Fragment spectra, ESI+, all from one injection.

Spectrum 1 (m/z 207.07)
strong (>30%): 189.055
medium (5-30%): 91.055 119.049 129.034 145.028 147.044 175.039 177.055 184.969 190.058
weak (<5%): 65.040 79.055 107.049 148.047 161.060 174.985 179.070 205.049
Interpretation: Likely calcium adduct ion: CaC7H18NOCl+. Retention 1.0 min.

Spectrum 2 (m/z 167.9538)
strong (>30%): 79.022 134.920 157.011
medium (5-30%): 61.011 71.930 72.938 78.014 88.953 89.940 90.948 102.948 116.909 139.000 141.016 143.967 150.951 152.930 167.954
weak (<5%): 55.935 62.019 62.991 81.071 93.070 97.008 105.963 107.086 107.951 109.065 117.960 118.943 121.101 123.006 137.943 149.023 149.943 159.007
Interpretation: Likely iron adduct ion: FeC2H8O3S+. Retention 1.1 min.

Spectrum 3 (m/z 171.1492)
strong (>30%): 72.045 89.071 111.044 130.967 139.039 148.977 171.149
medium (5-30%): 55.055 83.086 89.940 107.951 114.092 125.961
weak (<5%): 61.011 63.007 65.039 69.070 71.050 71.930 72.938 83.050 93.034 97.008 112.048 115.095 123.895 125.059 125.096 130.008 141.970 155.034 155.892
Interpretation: Fragments with one fitting formula: 114.092 C6H12NO+, 89.071 C3H9N2O+, 83.086 C6H11+, 72.045 C3H6NO+, 55.055 C4H7+. Retention 1.1 min.

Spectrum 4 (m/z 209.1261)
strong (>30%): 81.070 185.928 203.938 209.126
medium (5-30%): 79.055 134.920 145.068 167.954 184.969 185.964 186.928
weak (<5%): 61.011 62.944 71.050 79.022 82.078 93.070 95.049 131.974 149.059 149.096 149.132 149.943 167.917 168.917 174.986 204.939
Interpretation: Fragments with one fitting formula: 81.070 C6H9+. Retention 1.1 min.

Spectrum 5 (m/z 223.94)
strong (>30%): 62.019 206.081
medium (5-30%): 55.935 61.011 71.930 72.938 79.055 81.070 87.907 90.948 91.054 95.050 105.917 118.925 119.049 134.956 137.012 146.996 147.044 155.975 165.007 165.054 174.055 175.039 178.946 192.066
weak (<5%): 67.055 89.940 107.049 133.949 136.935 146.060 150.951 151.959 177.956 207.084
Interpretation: Reads as inorganic or metal-containing ion. A better scan would help confirm this. Retention 1.1 min.

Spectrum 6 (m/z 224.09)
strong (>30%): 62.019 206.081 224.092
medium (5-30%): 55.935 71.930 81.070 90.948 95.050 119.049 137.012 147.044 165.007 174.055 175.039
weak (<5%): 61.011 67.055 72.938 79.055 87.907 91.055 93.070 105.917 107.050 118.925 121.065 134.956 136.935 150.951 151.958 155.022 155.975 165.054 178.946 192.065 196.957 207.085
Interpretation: Fragments with one fitting formula: 95.050 C6H7O+, 81.070 C6H9+, 79.055 C6H7+. Retention 1.1 min.

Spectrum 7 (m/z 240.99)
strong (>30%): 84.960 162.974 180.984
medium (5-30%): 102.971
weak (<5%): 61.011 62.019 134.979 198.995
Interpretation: Reads as inorganic or metal-containing ion. Retention 1.1 min.

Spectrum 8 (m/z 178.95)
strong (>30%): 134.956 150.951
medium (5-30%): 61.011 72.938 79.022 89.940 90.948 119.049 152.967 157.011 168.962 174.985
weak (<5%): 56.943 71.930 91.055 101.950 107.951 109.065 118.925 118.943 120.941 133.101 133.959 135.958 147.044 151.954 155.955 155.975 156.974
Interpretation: Reads as inorganic or metal-containing ion. Retention 1.1 min.

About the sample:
Organism: Euphorbiaceae
Instrument: Q-Exactive Plus
Preparation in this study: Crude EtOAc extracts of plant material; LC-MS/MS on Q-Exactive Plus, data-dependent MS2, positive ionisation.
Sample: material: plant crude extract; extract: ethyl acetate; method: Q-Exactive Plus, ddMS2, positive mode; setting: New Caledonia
Dataset: New Caledonian Euphorbiaceae part2
Repository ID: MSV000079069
